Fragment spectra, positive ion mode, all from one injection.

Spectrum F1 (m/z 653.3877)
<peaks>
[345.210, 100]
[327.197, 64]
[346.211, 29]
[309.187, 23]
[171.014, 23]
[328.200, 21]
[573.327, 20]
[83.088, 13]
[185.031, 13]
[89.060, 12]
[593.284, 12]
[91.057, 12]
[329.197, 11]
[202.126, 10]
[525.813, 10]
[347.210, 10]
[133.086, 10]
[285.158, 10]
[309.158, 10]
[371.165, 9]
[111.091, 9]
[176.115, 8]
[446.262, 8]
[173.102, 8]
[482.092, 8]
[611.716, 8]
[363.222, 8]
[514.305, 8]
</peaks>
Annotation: Best ion formula, uncertain: C35H57O11+. This scan alone may not settle the call. RT = 332 s

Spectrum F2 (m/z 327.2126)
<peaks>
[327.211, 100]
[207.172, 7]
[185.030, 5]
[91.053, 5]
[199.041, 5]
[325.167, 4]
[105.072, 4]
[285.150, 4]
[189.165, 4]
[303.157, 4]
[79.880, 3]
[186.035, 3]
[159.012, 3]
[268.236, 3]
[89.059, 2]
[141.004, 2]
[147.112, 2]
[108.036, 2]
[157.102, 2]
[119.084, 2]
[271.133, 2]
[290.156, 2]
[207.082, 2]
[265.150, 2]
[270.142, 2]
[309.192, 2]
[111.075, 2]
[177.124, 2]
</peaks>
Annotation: Small ions: 157.102 C12H13+, 147.112 C6H15N2O2+, 119.084 C9H11+, 89.059 C4H9O2+. Often a marker: 89.059 (polyethylene glycol unit); isomers are possible. RT = 333 s

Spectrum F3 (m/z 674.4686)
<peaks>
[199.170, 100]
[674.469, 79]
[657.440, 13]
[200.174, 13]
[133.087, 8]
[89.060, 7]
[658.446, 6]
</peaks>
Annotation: [M+NH4]+ of C32H64O13, probably CCCCCCCCCC(=O)OCCOCCOCCOCCOCCOCCOCCOCCOCCOCCOCCO. Likely class: Fatty Acyls. Confidence 0.76. RT = 336 s.
Chance of each structure for C32H64O13 [M+NH4]+: CCCCCCCCCC(=O)OCCOCCOCCOCCOCCOCCOCCOCCOCCOCCOCCO: 0.76; not listed: 0.24
Assigned peaks: 89.060 = C4H9O2+ (*CCOCCO); 199.170 = C12H23O2+ (*CCOC(=O)CCCCCCCCC); 657.440 = C32H65O13+ (loss of NH3); 674.469 = C32H68NO13+ precursor

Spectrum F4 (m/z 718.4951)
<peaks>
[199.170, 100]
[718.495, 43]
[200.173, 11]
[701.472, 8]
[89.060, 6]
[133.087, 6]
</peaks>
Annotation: [M+NH4]+ of C34H68O14; best candidate, uncertain: CCCCCCCCCC(=O)OCCOCCOCCOCCOCCOCCOCCOCCOCCOCCOCCOCCO. Likely class: Fatty Acyls. Confidence 0.63. RT = 336 s.
Chance of each structure for C34H68O14 [M+NH4]+: CCCCCCCCCC(=O)OCCOCCOCCOCCOCCOCCOCCOCCOCCOCCOCCOCCO: 0.63; not listed: 0.37
Assigned peaks: 89.060 = C4H9O2+; 199.170 = C12H23O2+; 718.495 = C34H72NO14+ precursor

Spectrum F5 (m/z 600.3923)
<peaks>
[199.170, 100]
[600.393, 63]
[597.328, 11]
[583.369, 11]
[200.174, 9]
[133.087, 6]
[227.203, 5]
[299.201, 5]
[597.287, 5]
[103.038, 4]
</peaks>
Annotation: Best ion formula, uncertain: C28H58NO12+. This scan alone may not settle the call. Confidence 0.71. RT = 338 s.
Assigned peaks: 199.170 = C12H23O2+; 299.201 = C20H27O2+; 583.369 = C28H55O12+ (loss of NH3); 600.393 = C28H58NO12+ precursor

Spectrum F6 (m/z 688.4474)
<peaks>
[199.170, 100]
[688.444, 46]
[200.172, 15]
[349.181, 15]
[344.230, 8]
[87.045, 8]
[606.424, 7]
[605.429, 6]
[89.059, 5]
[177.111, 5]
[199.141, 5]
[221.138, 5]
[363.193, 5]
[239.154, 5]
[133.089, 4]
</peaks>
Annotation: [M+NH4]+ of C32H62O14; best candidate, uncertain: CCCCCCCCCC(=O)OCCOCCOCCOCCOCCOCCOCCOCCOCCOCCOCC(=O)O. Confidence 0.70. RT = 338 s.
Chance of each structure for C32H62O14 [M+NH4]+: CCCCCCCCCC(=O)OCCOCCOCCOCCOCCOCCOCCOCCOCCOCCOCC(=O)O: 0.70; not listed: 0.30
Assigned peaks: 87.045 = C4H7O2+; 89.059 = C4H9O2+; 199.170 = C12H23O2+; 221.138 = C10H21O5+; 363.193 = C24H27O3+; 688.444 = C32H66NO14+ precursor

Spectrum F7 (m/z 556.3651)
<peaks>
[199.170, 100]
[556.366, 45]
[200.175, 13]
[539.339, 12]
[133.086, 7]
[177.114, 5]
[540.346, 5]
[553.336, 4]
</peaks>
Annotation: [M+NH4]+ of C26H50O11, probably CCCCCCCCCC(=O)OCCOCCOCCOCCOCCOCCOCCOCC(=O)O. Likely class: Carboxylic acids and derivatives. Confidence 0.73. RT = 338 s.
Chance of each structure for C26H50O11 [M+NH4]+: CCCCCCCCCC(=O)OCCOCCOCCOCCOCCOCCOCCOCC(=O)O: 0.73; not listed: 0.27
Assigned peaks: 199.170 = C12H23O2+ (*CCOC(=O)CCCCCCCCC); 539.339 = C26H51O11+ (loss of NH3); 556.366 = C26H54NO11+ precursor

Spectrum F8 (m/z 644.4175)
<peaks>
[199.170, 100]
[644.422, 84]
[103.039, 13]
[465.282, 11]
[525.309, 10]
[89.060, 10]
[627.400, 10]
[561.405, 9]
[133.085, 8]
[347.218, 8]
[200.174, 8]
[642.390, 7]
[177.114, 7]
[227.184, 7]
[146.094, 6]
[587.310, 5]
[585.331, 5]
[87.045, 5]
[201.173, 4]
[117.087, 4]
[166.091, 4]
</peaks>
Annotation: Best ion formula, uncertain: C30H62NO13+. This scan alone may not settle the call. Confidence 0.80. RT = 339 s.
Assigned peaks: 89.060 = C4H9O2+; 103.039 = C4H7O3+; 199.170 = C12H23O2+; 644.422 = C30H62NO13+ precursor

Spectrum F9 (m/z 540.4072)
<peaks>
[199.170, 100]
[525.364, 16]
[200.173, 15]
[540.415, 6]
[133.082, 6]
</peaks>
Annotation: Best ion formula, uncertain: C27H58NO9+. This scan alone may not settle the call. Confidence 0.74. RT = 340 s.
Chance of each structure for C27H54O9 [M+NH4]+: CCCCCCCCCC(=O)OCCOCCOCCOCCOCCOCCOCCOC(C)C: 0.45; not listed: 0.55
Assigned peaks: 199.170 = C12H23O2+; 540.415 = C27H58NO9+ precursor

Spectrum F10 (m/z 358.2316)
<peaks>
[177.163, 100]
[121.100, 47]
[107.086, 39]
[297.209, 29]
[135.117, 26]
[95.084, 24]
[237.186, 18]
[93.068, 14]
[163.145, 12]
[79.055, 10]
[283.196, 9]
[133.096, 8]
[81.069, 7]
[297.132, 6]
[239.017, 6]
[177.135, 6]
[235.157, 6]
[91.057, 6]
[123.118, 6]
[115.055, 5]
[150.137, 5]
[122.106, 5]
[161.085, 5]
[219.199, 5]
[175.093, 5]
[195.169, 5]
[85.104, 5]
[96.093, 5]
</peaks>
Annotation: Best ion formula, uncertain: C21H32N3S+. Confidence 0.58. RT = 342 s.
Chance of each structure for C21H31N3S [M+H]+: CC(C=CC1=C(C)CCCC1(C)C)=CC=CC(C)=CC=NNC(N)=S: 0.20; not listed: 0.80
Assigned peaks: 79.055 = C6H7+; 81.069 = C6H9+; 91.057 = C4H11S+; 107.086 = C8H11+; 115.055 = C9H7+; 135.117 = C10H15+; 177.163 = C13H21+

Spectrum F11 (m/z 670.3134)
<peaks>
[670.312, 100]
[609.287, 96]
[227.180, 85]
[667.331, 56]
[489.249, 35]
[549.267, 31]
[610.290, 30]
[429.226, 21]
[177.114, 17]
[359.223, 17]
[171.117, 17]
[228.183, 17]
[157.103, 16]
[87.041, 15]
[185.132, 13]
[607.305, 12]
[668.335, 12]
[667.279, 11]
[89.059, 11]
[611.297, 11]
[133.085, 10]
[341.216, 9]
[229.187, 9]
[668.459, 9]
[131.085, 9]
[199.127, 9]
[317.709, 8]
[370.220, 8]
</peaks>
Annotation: Best ion formula, uncertain: C31H50NaO14+. What was isolated is the M+1 isotope of that ion. Confidence 0.81. RT = 344 s

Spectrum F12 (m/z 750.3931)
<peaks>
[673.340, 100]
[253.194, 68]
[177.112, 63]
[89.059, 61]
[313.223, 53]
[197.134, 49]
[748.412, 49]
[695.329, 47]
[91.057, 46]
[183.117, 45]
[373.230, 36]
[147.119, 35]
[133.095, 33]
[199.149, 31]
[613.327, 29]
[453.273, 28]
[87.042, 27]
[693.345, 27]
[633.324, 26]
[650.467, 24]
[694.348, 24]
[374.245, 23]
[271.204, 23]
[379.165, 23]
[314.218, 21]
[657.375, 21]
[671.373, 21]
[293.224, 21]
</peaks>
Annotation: Best ion formula, uncertain: C35H60NO16+. This scan alone may not settle the call. RT = 344 s

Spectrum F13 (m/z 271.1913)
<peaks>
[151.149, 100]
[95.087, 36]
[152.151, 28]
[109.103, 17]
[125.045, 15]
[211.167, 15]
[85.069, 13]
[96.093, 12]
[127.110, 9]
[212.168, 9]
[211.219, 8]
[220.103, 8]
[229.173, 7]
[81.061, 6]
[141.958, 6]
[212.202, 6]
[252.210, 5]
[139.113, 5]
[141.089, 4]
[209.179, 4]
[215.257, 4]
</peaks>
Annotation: Best ion formula, uncertain: C15H27O4+. This scan alone may not settle the call. RT = 345 s

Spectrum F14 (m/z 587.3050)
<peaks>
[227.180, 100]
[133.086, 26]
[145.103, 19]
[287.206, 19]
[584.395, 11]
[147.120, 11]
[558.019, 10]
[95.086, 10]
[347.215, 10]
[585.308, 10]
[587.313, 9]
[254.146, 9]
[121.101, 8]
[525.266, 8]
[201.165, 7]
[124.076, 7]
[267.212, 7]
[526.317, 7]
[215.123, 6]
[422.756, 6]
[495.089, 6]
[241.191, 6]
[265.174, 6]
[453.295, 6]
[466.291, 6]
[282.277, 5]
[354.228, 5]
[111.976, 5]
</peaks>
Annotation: Best ion formula, uncertain: C29H47O12+. This scan alone may not settle the call. Confidence 0.79. RT = 346 s.
Assigned peaks: 95.086 = C7H11+; 121.101 = C9H13+; 227.180 = C17H23+; 525.266 = C27H41O10+ (loss of C2H6O2)

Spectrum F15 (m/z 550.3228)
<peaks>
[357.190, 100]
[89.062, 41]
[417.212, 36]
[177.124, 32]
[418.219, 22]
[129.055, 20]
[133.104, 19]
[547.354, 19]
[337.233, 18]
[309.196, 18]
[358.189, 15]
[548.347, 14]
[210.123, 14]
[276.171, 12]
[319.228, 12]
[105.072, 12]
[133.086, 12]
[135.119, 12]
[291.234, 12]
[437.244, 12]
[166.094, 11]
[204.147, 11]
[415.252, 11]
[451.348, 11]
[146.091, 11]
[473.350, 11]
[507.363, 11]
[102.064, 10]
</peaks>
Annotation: Best ion formula, uncertain: C26H48NO11+. This spectrum alone may not be enough to confirm it. RT = 347 s

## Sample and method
Organism or sample type: Homo sapiens
Mass spectrometer: maXis impact HD
Sample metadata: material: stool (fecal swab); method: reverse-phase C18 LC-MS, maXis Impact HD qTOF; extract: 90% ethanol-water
Data set: American Gut Phase 1 - Metabolomics
MassIVE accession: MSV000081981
